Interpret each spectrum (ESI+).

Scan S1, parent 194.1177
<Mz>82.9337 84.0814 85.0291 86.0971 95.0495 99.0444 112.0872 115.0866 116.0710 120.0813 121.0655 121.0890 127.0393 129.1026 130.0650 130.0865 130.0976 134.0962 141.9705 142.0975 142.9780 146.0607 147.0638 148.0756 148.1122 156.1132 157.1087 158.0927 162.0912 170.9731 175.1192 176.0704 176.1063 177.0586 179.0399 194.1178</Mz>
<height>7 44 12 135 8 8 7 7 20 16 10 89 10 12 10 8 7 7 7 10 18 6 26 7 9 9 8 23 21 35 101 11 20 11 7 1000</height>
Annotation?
Tentative composition C11H16NO2+. Elutes at 55 s.
Assigned peaks: 84.0814 C5H10N+; 85.0291 C4H5O2+; 86.0971 C5H12N+; 95.0495 C6H7O+; 99.0444 C5H7O2+; 116.0710 C5H10NO2+; 120.0813 C8H10N+; 121.0655 C8H9O+; 130.0650 C9H8N+; 130.0865 C6H12NO2+; 134.0962 C9H12N+; 146.0607 C9H8NO+; 148.0756 C9H10NO+; 148.1122 C10H14N+; 162.0912 C10H12NO+; 176.1063 C11H14NO+; 194.1178 C11H16NO2+ precursor

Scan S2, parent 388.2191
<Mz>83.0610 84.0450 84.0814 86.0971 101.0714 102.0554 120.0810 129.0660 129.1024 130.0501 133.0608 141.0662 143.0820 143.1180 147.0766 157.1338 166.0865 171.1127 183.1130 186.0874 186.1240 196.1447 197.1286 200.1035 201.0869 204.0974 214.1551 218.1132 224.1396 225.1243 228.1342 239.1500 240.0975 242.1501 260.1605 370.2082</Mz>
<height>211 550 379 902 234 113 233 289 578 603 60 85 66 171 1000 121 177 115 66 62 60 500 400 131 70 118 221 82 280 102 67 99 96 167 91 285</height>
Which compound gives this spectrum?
[M+H]+ of C16H29N5O6; a weak lead is Gln-Leu-Gln, CC(C)CC(NC(=O)C(N)CCC(N)=O)C(=O)NC(CCC(N)=O)C(=O)O or something close to it. Elutes at 67 s.
Assigned peaks: 83.0610 C4H7N2+; 84.0450 C4H6NO+; 84.0814 C5H10N+; 86.0971 C5H12N+; 101.0714 C4H9N2O+; 102.0554 C4H8NO2+; 120.0810 C8H10N+; 129.0660 C5H9N2O2+; 129.1024 C6H13N2O+; 130.0501 C5H8NO3+; 133.0608 C4H9N2O3+; 141.0662 C6H9N2O2+; 143.0820 C6H11N2O2+; 143.1180 C7H15N2O+; 147.0766 C5H11N2O3+; 157.1338 C8H17N2O+; 166.0865 C9H12NO2+; 171.1127 C8H15N2O2+; 183.1130 C9H15N2O2+; 186.0874 C7H12N3O3+; 186.1240 C8H16N3O2+; 196.1447 C10H18N3O+; 197.1286 C10H17N2O2+; 200.1035 C8H14N3O3+; 201.0869 C8H13N2O4+; 204.0974 C7H14N3O4+; 214.1551 C10H20N3O2+; 218.1132 C8H16N3O4+; 224.1396 C11H18N3O2+; 225.1243 C11H17N2O3+; 228.1342 C10H18N3O3+; 240.0975 C10H14N3O4+; 242.1501 C11H20N3O3+; 260.1605 C11H22N3O4+; 370.2082 C16H28N5O5+
Ranked candidates for C16H29N5O6 [M+H]+: Gln-Leu-Gln, CC(C)CC(NC(=O)C(N)CCC(N)=O)C(=O)NC(CCC(N)=O)C(=O)O, p=0.14; something else, p=0.86

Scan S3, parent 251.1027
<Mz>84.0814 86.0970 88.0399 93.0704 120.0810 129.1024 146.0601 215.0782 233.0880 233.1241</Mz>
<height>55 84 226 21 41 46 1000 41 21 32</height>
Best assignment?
Tentative composition C12H15N2O4+. Elutes at 142 s.
Assigned peaks: 84.0814 C5H10N+; 88.0399 C3H6NO2+; 120.0810 C8H10N+; 146.0601 C9H8NO+

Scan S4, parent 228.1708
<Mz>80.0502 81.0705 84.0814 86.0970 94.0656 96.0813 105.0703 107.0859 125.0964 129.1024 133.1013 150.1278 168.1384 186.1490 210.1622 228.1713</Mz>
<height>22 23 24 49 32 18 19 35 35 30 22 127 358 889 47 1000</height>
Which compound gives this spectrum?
Tentative composition C11H22N3O2+. Elutes at 159 s.
Assigned peaks: 86.0970 C5H12N+; 150.1278 C10H16N+; 168.1384 C10H18NO+; 186.1490 C10H20NO2+; 228.1713 C11H22N3O2+ precursor

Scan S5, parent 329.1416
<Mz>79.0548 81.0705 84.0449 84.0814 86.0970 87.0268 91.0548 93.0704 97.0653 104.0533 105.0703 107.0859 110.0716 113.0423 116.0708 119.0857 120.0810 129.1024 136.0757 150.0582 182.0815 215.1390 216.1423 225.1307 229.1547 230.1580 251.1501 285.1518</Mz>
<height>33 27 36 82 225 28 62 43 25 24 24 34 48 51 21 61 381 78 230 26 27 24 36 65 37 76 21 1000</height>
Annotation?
Precursor loses CO2 to 285.1518. Small ions: 136.0757 C8H10NO+, 129.1024 C6H13N2O+, 120.0810 C8H10N+, 119.0857 C9H11+, 91.0548 C7H7+, 86.0970 C5H12N+, 84.0814 C5H10N+. Often a marker: 136.0757 (tyrosine immonium), 120.0810 (phenylalanine immonium), 86.0970 (leucine or isoleucine immonium); isomers are possible. Elutes at 210 s.

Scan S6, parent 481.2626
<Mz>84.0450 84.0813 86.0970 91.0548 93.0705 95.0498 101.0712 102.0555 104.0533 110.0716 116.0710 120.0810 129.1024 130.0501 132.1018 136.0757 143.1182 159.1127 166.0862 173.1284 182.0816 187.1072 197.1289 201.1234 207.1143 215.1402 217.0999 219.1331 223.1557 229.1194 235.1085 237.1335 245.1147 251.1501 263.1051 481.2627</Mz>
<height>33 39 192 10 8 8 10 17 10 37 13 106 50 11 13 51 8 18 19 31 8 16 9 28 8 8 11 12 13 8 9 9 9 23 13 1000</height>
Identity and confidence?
Ion C21H38N4NaO7+, likely [M+Na]+ of C21H38N4O7; structure open. Another ion of the same compound would help confirm this. Elutes at 239 s.
Assigned peaks: 84.0450 C4H6NO+; 84.0813 C5H10N+; 86.0970 C5H12N+; 91.0548 C7H7+; 93.0705 C7H9+; 95.0498 C6H7O+; 101.0712 C4H9N2O+; 102.0555 C4H8NO2+; 110.0716 C5H8N3+; 116.0710 C5H10NO2+; 120.0810 C8H10N+; 129.1024 C6H13N2O+; 130.0501 C5H8NO3+; 132.1018 C6H14NO2+; 136.0757 C8H10NO+; 143.1182 C7H15N2O+; 159.1127 C7H15N2O2+; 166.0862 C9H12NO2+; 173.1284 C8H17N2O2+; 182.0816 C9H12NO3+; 187.1072 C8H15N2O3+; 197.1289 C10H17N2O2+; 201.1234 C9H17N2O3+; 223.1557 C11H19N4O+; 235.1085 C12H15N2O3+; 237.1335 C10H21O6+; 245.1147 C13H18NaO3+; 481.2627 C21H38N4NaO7+ precursor

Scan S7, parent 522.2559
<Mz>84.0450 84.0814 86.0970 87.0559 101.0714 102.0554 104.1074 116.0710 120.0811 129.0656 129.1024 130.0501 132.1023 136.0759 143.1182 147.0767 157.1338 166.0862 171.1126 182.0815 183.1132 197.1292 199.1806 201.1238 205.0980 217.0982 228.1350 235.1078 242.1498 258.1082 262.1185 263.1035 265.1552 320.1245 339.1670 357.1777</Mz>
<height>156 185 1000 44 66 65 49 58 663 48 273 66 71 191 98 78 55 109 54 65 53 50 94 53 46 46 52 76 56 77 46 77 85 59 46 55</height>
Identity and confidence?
Tentative composition C24H36N5O8+. Elutes at 242 s.
Assigned peaks: 84.0450 C4H6NO+; 84.0814 C5H10N+; 86.0970 C5H12N+; 87.0559 C3H7N2O+; 101.0714 C4H9N2O+; 102.0554 C4H8NO2+; 104.1074 C5H14NO+; 116.0710 C5H10NO2+; 120.0811 C8H10N+; 129.0656 C5H9N2O2+; 129.1024 C6H13N2O+; 130.0501 C5H8NO3+; 132.1023 C6H14NO2+; 136.0759 C8H10NO+; 143.1182 C7H15N2O+; 147.0767 C5H11N2O3+; 157.1338 C8H17N2O+; 166.0862 C9H12NO2+; 171.1126 C8H15N2O2+; 182.0815 C9H12NO3+; 183.1132 C9H15N2O2+; 197.1292 C10H17N2O2+; 199.1806 C11H23N2O+; 201.1238 C9H17N2O3+; 205.0980 C11H13N2O2+; 217.0982 C12H13N2O2+; 228.1350 C10H18N3O3+; 235.1078 C12H15N2O3+; 242.1498 C11H20N3O3+; 258.1082 C10H16N3O5+; 262.1185 C13H16N3O3+; 263.1035 C13H15N2O4+; 265.1552 C14H21N2O3+; 320.1245 C15H18N3O5+; 339.1670 C15H23N4O5+; 357.1777 C15H25N4O6+
Ranked candidates for C24H35N5O8 [M+H]+: CC(=O)NC(CO)C(=O)NC(CC(C)C)C(=O)NC(CC(N)=O)C(=O)NC(Cc1ccccc1)C(=O)O, p=0.06; CC(C)CC(N)C(=O)NC(CC(=O)O)C(=O)NC(Cc1ccccc1)C(=O)NC(CCC(N)=O)C(=O)O (in silico), p=0.03; CCC(C)C(NC(=O)C(CC(=O)O)NC(=O)C(N)Cc1ccccc1)C(=O)NC(CCC(N)=O)C(=O)O (in silico), p=0.03; something else, p=0.88

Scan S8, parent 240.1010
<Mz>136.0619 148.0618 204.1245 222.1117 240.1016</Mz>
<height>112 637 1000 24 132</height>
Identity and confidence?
Tentative composition C10H15ClN5+. Elutes at 271 s.
Assigned peaks: 136.0619 C5H6N5+; 148.0618 C6H6N5+; 204.1245 C10H14N5+; 240.1016 C10H15ClN5+ precursor

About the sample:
Source given for the study: environmental samples
MS platform: Q Exactive
Preparation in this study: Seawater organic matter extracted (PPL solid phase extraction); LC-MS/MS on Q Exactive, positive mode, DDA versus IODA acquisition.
Method: DDA acquisition, positive mode
Material: seawater dissolved organic matter
Title: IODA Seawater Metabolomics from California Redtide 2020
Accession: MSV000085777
